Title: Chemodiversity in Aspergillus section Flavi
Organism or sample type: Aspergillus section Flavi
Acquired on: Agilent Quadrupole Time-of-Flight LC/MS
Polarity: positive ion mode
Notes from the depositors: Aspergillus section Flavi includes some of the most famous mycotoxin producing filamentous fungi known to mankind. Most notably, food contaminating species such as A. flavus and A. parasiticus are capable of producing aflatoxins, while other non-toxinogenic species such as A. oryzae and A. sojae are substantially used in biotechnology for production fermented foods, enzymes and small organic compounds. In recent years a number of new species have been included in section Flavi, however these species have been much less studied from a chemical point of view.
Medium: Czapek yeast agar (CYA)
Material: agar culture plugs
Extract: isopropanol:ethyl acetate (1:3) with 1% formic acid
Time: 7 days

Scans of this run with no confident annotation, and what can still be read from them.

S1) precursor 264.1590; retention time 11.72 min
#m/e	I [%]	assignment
55.0177	52	C3H3O+
55.0537	26	C4H7+
63.0233	33	C5H3+
67.0157	18
78.0335	32	C5H4N+
95.0360	56	C5H5NO+•
99.0075	47	C4H3O3+
108.0429	27
108.0539	24
111.0130	29
122.0234	100	C6H4NO2+
123.0297	39
132.0461	26
136.0398	59	C7H6NO2+
140.0350	16
150.0554	68	C8H8NO2+
176.9086	28
182.0809	45	C9H12NO3+ (loss of C6H10)
What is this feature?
C15H22NO3+; most likely C15H21NO3 as [M+H]+. No structure assigned.
Ranked candidates for C15H21NO3 [M+H]+: Pyridoxatin, C=CC1CC(C)CC(C)C1c1c(O)ccn(O)c1=O, p=0.14; none of these, p=0.86

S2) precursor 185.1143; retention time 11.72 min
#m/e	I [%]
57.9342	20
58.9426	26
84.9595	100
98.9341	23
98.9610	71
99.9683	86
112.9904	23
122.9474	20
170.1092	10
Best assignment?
Reads as inorganic or metal-containing ion.

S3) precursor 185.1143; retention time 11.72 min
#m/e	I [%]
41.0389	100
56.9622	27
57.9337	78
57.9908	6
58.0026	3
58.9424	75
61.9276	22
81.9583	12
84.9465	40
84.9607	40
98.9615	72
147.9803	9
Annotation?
Reads as inorganic or metal-containing ion. A better scan would help confirm this.

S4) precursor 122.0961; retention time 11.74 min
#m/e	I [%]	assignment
41.0376	5	C3H5+ (loss of C5H7N)
51.9384	3
53.0374	13
56.9646	1
65.0385	5	C5H5+ (loss of C3H7N)
77.0387	12	C6H5+ (loss of C2H7N)
79.0538	37	C6H7+ (loss of C2H5N)
80.9388	4
81.0550	3
81.0696	13	C6H9+ (loss of C2H3N)
105.0686	4
106.0646	15	C7H8N+ (loss of CH4)
107.0714	6
119.0681	2
122.0961	100	C8H12N+ (precursor)
Best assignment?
The ion is C8H12N+. A better scan would help confirm this.

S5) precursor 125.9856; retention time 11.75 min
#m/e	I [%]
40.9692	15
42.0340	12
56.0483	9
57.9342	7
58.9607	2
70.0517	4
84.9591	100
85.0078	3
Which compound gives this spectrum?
Reads as inorganic or metal-containing ion. A better scan would help confirm this.

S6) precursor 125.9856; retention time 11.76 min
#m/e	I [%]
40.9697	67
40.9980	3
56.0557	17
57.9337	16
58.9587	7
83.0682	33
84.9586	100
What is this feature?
Reads as inorganic or metal-containing ion. A better scan would help confirm this.

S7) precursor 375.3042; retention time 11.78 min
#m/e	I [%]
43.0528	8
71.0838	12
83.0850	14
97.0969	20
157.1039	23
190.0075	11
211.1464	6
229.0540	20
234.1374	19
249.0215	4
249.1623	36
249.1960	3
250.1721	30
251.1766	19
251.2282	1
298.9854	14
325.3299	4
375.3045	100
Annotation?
Best ion formula, uncertain: C28H39+. This ion alone may not settle the call.

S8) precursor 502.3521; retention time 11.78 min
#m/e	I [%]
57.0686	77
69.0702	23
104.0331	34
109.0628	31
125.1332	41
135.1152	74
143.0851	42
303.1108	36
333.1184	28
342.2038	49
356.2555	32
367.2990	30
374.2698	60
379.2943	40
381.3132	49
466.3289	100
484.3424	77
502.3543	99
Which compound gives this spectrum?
Best ion formula, uncertain: C30H48NO5+.
